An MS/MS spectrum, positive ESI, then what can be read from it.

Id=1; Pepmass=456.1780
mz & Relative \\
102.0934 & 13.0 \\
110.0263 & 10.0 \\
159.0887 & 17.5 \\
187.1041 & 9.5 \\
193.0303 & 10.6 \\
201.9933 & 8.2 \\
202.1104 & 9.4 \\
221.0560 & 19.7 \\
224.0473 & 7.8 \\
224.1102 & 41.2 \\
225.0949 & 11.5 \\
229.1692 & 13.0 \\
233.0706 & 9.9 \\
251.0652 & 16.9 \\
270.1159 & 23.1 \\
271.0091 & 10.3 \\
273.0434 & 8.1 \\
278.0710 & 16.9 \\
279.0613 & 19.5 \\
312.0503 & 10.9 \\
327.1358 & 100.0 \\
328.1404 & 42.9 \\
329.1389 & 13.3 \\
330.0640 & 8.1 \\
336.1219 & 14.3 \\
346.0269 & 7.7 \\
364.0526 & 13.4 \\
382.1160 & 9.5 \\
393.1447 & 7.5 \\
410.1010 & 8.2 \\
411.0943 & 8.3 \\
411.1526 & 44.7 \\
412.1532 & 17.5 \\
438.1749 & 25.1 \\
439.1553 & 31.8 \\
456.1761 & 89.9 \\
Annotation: Tentative composition C18H31N3NaO7S+. This scan alone may not settle the call. (p = 0.76). RT = 203 s.
Peaks:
  225.0949 C12H17O2S+
  251.0652 C9H12N2NaO5+
  273.0434 C11H13O6S+
  278.0710 C10H16NO6S+
  312.0503 C11H15NNaO6S+
  327.1358 C13H24N2NaO4S+
  393.1447 C17H26N2NaO5S+ (CH5NO2 lost)
  439.1553 C18H28N2NaO7S+ (NH3 lost)
  456.1761 C18H31N3NaO7S+ (precursor)

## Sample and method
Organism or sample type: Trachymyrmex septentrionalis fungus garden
Acquired on: maXis
Extract: dichloromethane:methanol 2:1
Material: fungus garden
Method: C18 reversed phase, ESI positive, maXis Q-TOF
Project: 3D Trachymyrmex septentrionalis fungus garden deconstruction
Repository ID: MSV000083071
